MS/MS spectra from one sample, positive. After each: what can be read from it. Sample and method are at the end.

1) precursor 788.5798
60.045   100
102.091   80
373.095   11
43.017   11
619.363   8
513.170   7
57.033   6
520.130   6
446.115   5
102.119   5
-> Low-mass fragments fit 60.045 C2H6NO+, 57.033 C3H5O+, 43.017 C2H3O+. Retention time: 469 s.

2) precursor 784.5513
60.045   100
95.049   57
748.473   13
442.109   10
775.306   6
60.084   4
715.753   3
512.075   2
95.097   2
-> Low-mass fragments fit 95.049 C6H7O+, 60.045 C2H6NO+. Retention time: 470 s.

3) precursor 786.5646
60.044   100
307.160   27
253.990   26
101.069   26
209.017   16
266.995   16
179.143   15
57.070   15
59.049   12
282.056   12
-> A weak lead: PS 37:1, C43H82NO10P, [M+H-H2O]+. This scan alone may not settle the call. Estimated probability 0.70. Retention time: 471 s.
Fragment ions: 57.070 = C4H9+ | 59.049 = C3H7O+ | 60.044 = C2H6NO+ | 179.143 = C12H19O+

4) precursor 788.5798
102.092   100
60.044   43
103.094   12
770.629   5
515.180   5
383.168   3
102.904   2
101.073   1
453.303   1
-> Low-mass fragments fit 102.092 C5H12NO+, 60.044 C2H6NO+. Retention time: 472 s.

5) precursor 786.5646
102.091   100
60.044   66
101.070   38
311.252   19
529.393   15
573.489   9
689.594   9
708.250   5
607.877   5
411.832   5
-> Probably PS 37:1, C43H82NO10P, as [M+H-H2O]+. This scan alone may not settle the call. Estimated probability 0.76. Retention time: 474 s.
Fragment ions: 60.044 = C2H6NO+ | 102.091 = C5H12NO+

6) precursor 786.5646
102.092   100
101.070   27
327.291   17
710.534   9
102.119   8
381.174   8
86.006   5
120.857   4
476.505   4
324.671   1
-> A weak lead: PS O-37:3, C43H80NO9P, [M+H]+. This scan alone may not settle the call. Estimated probability 0.62. Retention time: 474 s.
Fragment ions: 102.092 = C5H12NO+ | 710.534 = C37H77NO9P+ (loss of C6H4)

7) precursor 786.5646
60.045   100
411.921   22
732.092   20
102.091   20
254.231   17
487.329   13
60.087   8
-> Probably PS 37:1, C43H82NO10P, as [M+H-H2O]+. This scan alone may not settle the call. Estimated probability 0.76. Retention time: 474 s.
Fragment ions: 60.045 = C2H6NO+ | 102.091 = C5H12NO+

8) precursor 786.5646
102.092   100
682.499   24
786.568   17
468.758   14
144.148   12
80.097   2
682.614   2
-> A weak lead: PS O-37:3, C43H80NO9P, [M+H]+. This scan alone may not settle the call. Estimated probability 0.69. Retention time: 477 s.
Fragment ions: 102.092 = C5H12NO+ | 786.568 = C43H81NO9P+ (precursor)

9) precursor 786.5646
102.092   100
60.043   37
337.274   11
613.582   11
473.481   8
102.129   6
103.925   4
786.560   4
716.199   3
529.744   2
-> A weak lead: PS O-37:3, C43H80NO9P, [M+H]+. This scan alone may not settle the call. Estimated probability 0.70. Retention time: 480 s.
Fragment ions: 60.043 = C2H6NO+ | 102.092 = C5H12NO+ | 337.274 = C21H37O3+ | 786.560 = C43H81NO9P+ (precursor)

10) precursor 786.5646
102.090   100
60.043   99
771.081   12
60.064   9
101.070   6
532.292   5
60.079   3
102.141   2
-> Probably PS 37:1, C43H82NO10P, as [M+H-H2O]+. This scan alone may not settle the call. Estimated probability 0.74. Retention time: 480 s.
Fragment ions: 60.043 = C2H6NO+ | 102.090 = C5H12NO+

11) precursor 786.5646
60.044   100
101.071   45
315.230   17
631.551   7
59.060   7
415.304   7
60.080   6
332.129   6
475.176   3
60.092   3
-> Probably PS 37:1, C43H82NO10P, as [M+H-H2O]+. This scan alone may not settle the call. Estimated probability 0.74. Retention time: 480 s.
Fragment ions: 60.044 = C2H6NO+ | 60.080 = C3H10N+ | 315.230 = C21H31O2+ | 415.304 = C23H43O6+

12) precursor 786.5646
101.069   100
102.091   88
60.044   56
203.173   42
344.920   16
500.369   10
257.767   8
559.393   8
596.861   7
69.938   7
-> Tentative composition C43H81NO9P+. This scan alone may not settle the call. Retention time: 482 s.

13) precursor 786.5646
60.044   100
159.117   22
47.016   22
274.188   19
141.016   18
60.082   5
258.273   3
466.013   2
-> Probably PS 37:1, C43H82NO10P, as [M+H-H2O]+. This scan alone may not settle the call. Estimated probability 0.71. Retention time: 482 s.
Fragment ions: 60.044 = C2H6NO+ | 60.082 = C3H10N+ | 159.117 = C12H15+

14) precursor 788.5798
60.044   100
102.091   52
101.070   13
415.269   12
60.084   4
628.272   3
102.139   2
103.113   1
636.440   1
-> Low-mass fragments fit 101.070 C4H9N2O+, 60.044 C2H6NO+. Retention time: 483 s.

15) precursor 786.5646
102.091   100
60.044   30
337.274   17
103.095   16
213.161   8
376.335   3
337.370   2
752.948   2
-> A weak lead: PS O-37:3, C43H80NO9P, [M+H]+. This scan alone may not settle the call. Estimated probability 0.58. Retention time: 485 s.
Fragment ions: 60.044 = C2H6NO+ | 102.091 = C5H12NO+ | 337.274 = C21H37O3+

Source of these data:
Organism or sample type: Thapsia garganica
Preparation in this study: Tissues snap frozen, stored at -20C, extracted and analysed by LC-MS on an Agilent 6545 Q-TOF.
Dataset: Thapsia Chemical Defense
